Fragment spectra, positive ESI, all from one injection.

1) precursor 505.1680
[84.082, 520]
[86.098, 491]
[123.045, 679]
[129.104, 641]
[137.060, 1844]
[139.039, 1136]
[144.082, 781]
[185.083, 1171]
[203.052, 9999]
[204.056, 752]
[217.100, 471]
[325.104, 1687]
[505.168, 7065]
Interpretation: Tentatively Hovetrichoside A, COc1cc(C(CO)C(OC2OC(CO)C(O)C(O)C2O)c2ccc(O)c(OC)c2)ccc1O or a related isomer (C23H30O11, [M+Na]+). (p = 0.61). Observed at 1.7 min.
Possible structures for C23H30O11 [M+Na]+ (probability): Hovetrichoside A, COc1cc(C(CO)C(OC2OC(CO)C(O)C(O)C2O)c2ccc(O)c(OC)c2)ccc1O: 0.61; none of these: 0.39
Peak formulas, by exact mass: 137.060 C8H9O2+; 139.039 C7H7O3+; 203.052 C6H12NaO6+; 325.104 C17H18NaO5+; 505.168 C23H30NaO11+ precursor

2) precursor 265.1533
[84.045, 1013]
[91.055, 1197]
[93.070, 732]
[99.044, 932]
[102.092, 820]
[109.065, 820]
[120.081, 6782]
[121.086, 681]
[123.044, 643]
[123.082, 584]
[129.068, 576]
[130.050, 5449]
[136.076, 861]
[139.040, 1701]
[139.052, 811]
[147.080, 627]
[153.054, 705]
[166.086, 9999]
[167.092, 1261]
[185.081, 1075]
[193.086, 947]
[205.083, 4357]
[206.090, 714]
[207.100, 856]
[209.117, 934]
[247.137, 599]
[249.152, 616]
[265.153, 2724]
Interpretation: Best ion formula, uncertain: C14H21N2O3+. A better scan would help confirm this. (p = 0.66). Observed at 1.8 min.
Peak formulas, by exact mass: 84.045 C4H6NO+; 91.055 C7H7+; 93.070 C7H9+; 99.044 C5H7O2+; 102.092 C5H12NO+; 109.065 C7H9O+; 120.081 C8H10N+; 123.044 C7H7O2+; 130.050 C5H8NO3+; 136.076 C8H10NO+; 147.080 C10H11O+; 153.054 C8H9O3+; 166.086 C9H12NO2+ loss of C5H9NO; 193.086 C11H13O3+ loss of C3H8N2; 209.117 C12H17O3+ loss of C2H4N2; 265.153 C14H21N2O3+ precursor

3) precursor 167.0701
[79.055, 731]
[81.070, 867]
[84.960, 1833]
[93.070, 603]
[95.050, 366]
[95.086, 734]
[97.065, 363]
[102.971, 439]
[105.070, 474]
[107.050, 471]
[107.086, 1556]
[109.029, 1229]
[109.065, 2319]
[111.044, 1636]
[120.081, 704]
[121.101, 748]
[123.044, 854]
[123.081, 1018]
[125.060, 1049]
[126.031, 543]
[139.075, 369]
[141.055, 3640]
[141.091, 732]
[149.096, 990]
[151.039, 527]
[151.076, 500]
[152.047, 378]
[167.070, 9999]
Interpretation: Mass differences fit C2H2O to 125.060, C2H4O2 to 107.050, C2H2O3 to 93.070, C3H2O3 to 81.070. Small ions: 141.055 C7H9O3+, 125.060 C7H9O2+, 123.044 C7H7O2+, 111.044 C6H7O2+, 109.065 C7H9O+, 109.029 C6H5O2+, 107.086 C8H11+, 107.050 C7H7O+, 105.070 C8H9+, 97.065 C6H9O+, 95.086 C7H11+, 95.050 C6H7O+, 93.070 C7H9+, 81.070 C6H9+, 79.055 C6H7+. No formula scored well. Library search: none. Observed at 1.8 min.

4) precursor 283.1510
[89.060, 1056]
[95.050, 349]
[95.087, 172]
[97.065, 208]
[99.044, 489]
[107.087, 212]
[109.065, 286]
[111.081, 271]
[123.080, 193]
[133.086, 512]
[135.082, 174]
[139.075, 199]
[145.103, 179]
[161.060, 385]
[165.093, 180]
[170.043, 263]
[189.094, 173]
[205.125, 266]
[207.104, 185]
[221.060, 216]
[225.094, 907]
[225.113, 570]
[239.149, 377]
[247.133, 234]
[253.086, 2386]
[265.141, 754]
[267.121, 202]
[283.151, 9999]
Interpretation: Best ion formula, uncertain: C13H24NaO5+. Observed at 1.8 min.

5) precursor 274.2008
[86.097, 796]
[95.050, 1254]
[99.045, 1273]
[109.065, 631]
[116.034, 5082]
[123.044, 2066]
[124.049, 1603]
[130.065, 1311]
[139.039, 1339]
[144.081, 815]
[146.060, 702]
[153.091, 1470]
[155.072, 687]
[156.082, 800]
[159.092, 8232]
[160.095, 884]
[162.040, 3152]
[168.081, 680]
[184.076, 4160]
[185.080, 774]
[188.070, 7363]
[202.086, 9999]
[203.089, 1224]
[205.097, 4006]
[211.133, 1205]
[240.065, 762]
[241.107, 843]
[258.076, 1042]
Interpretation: Small ions: 159.092 C10H11N2+, 116.034 C4H6NO3+, 99.045 C5H7O2+, 86.097 C5H12N+. No formula scored well. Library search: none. Observed at 1.8 min.

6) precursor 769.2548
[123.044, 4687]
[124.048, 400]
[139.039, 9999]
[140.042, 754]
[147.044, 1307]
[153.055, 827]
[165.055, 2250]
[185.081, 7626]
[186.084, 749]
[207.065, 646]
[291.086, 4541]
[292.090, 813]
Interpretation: Best ion formula, uncertain: C35H45O19+. (p = 0.67). Observed at 1.8 min.
Peak formulas, by exact mass: 123.044 C7H7O2+; 139.039 C7H7O3+; 147.044 C9H7O2+; 153.055 C8H9O3+; 165.055 C9H9O3+; 185.081 C9H13O4+; 207.065 C11H11O4+; 291.086 C15H15O6+

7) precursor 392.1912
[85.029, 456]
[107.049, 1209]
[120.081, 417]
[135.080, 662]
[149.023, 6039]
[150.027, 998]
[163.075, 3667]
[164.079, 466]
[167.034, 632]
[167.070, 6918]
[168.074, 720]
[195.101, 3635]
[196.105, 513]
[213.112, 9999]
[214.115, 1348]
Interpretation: Tentatively Dihydrosyringin, COc1cc(CCCO)cc(OC)c1OC1OC(CO)C(O)C(O)C1O or a related isomer (C17H26O9, [M+NH4]+). Likely class: Organooxygen compounds. (p = 0.62). Observed at 1.8 min.
Possible structures for C17H26O9 [M+NH4]+ (probability): Dihydrosyringin, COc1cc(CCCO)cc(OC)c1OC1OC(CO)C(O)C(O)C1O: 0.62; none of these: 0.38
Peak formulas, by exact mass: 85.029 C4H5O2+; 107.049 C7H7O+; 135.080 C9H11O+; 149.023 C8H5O3+; 163.075 C10H11O2+; 167.034 C8H7O4+; 167.070 C9H11O3+; 195.101 C11H15O3+; 213.112 C11H17O4+

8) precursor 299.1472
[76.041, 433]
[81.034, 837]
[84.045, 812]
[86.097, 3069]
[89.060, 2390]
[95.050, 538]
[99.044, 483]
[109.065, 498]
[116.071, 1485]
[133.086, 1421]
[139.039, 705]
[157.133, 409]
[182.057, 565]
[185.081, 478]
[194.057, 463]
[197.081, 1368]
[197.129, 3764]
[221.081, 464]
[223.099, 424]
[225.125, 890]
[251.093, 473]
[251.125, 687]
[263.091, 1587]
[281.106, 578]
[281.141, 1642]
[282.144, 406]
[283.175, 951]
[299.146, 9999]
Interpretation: Small ions: 157.133 C8H17N2O+, 139.039 C7H7O3+, 133.086 C6H13O3+, 116.071 C5H10NO2+, 109.065 C7H9O+, 99.044 C5H7O2+, 95.050 C6H7O+, 89.060 C4H9O2+, 86.097 C5H12N+, 84.045 C4H6NO+, 81.034 C5H5O+. No formula scored well. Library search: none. Observed at 1.7 min.

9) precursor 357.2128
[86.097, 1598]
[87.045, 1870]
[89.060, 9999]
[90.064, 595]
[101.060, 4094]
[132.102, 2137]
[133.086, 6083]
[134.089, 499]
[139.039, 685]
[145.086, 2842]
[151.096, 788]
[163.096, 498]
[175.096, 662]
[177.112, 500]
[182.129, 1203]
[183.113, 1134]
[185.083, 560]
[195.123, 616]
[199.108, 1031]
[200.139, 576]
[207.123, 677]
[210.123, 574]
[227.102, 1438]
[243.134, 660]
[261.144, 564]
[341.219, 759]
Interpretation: Candidate ion formulas, none certain: C16H29N4O5+ (score 0.52, explains 97%). The first would be C16H28N4O5 as [M+H]+. If C16H29N4O5+: peaks explained: 261.144 C11H21N2O5+, 243.134 C11H19N2O4+, 227.102 C10H15N2O4+, 210.123 C10H16N3O2+, 207.123 C9H19O5+, 200.139 C9H18N3O2+, 199.108 C9H15N2O3+, 195.123 C8H19O5+, 183.113 C9H15N2O2+, 182.129 C9H16N3O+, 177.112 C8H17O4+, 175.096 C8H15O4+, 163.096 C7H15O4+, 151.096 C6H15O4+, 145.086 C7H13O3+, 139.039 C7H7O3+, 133.086 C6H13O3+, 132.102 C6H14NO2+, 101.060 C5H9O2+, 89.060 C4H9O2+, 87.045 C4H7O2+, 86.097 C5H12N+. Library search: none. Observed at 1.7 min.

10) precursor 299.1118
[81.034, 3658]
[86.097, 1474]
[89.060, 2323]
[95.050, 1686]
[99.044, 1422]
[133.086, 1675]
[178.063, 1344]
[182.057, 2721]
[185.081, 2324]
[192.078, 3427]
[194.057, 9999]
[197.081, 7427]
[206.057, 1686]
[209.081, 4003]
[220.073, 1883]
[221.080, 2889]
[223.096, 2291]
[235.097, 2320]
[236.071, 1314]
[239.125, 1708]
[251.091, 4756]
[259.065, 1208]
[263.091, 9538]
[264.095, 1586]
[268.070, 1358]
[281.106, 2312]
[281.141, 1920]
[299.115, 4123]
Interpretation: Mass differences fit CH5N to 268.070, 2 H2O to 263.091, CH2O2 + H2O to 235.097. Small ions: 133.086 C6H13O3+, 99.044 C5H7O2+, 95.050 C6H7O+, 89.060 C4H9O2+, 86.097 C5H12N+, 81.034 C5H5O+. No formula scored well. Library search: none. Observed at 1.8 min.

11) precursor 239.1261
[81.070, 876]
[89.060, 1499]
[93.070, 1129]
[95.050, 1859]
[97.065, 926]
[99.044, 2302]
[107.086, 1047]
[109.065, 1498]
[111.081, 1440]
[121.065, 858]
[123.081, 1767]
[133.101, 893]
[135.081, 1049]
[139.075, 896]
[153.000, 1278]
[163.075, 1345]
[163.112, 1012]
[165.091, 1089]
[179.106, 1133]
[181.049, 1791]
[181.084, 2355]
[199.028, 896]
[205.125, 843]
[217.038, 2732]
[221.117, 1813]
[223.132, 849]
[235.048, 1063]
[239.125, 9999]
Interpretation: Best ion formula, uncertain: C11H20NaO4+. A better scan would help confirm this. (p = 0.67). Observed at 1.8 min.
Peak formulas, by exact mass: 81.070 C6H9+; 89.060 C4H9O2+; 93.070 C7H9+; 95.050 C6H7O+; 97.065 C6H9O+; 99.044 C5H7O2+; 107.086 C8H11+; 109.065 C7H9O+; 111.081 C7H11O+; 121.065 C8H9O+; 133.101 C10H13+; 135.081 C9H11O+; 139.075 C8H11O2+; 163.112 C11H15O+ loss of H5NaO3; 165.091 C10H13O2+ loss of CH7NaO2; 179.106 C11H15O2+ loss of H5NaO2; 181.084 C8H14NaO3+ loss of C3H6O; 239.125 C11H20NaO4+ precursor

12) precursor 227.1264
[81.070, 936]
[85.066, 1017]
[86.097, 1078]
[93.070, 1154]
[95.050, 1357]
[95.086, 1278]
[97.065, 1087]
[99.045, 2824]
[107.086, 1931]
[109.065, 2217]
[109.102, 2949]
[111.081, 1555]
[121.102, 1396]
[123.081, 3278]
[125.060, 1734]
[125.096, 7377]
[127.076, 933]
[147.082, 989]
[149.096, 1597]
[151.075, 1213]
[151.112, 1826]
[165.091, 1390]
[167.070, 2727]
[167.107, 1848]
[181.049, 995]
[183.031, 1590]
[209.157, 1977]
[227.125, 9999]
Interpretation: Mass differences fit C2H4O2 to 167.107. Small ions: 151.112 C10H15O+, 127.076 C7H11O2+, 125.096 C8H13O+, 125.060 C7H9O2+, 121.102 C9H13+, 111.081 C7H11O+, 109.102 C8H13+, 109.065 C7H9O+, 107.086 C8H11+, 99.045 C5H7O2+, 97.065 C6H9O+, 95.086 C7H11+, 95.050 C6H7O+, 93.070 C7H9+, 86.097 C5H12N+, 85.066 C5H9O+, 81.070 C6H9+. No formula scored well. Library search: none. Observed at 1.7 min.

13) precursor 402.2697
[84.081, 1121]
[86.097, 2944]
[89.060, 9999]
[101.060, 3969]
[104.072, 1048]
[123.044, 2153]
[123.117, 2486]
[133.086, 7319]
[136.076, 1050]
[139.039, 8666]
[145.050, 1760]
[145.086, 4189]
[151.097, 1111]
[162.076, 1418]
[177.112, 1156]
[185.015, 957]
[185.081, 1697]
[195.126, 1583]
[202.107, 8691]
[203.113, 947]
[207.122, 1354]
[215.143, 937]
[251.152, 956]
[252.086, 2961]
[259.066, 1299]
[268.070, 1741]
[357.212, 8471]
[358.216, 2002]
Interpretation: Best ion formula, uncertain: C17H40NO9+. (p = 0.63). Observed at 1.7 min.
Peak formulas, by exact mass: 89.060 C4H9O2+; 101.060 C5H9O2+; 123.044 C7H7O2+; 123.117 C9H15+; 133.086 C6H13O3+; 139.039 C7H7O3+; 145.050 C6H9O4+; 145.086 C7H13O3+; 151.097 C6H15O4+; 162.076 C6H12NO4+; 177.112 C8H17O4+; 185.081 C9H13O4+; 195.126 C11H17NO2+•; 202.107 C9H16NO4+; 207.122 C9H19O5+; 215.143 C15H19O+; 357.212 C15H33O9+ loss of C2H7N

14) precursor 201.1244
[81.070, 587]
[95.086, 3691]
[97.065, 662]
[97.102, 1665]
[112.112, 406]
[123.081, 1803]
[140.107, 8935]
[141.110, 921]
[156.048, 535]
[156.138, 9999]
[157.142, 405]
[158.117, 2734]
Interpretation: Best ion formula, uncertain: C9H17N2O3+. A better scan would help confirm this. (p = 0.72). Observed at 1.8 min.
Peak formulas, by exact mass: 81.070 C6H9+; 95.086 C7H11+; 97.065 C6H9O+; 97.102 C7H13+; 112.112 C7H14N+ loss of C2H3NO3; 140.107 C8H14NO+ loss of CH3NO2; 158.117 C8H16NO2+ loss of HNCO

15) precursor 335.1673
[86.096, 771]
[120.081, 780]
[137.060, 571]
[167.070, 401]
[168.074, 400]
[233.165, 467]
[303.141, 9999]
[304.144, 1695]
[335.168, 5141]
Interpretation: Mass differences fit CH4O to 303.141. Small ions: 120.081 C8H10N+, 86.096 C5H12N+. No formula scored well. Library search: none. Observed at 1.8 min.

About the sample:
Listed for the study as a whole: Homo sapiens, environmental samples
Instrument: Orbitrap (Q-Exactive)
Preparation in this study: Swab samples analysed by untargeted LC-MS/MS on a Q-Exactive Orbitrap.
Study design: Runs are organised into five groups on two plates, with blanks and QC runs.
Material: swab
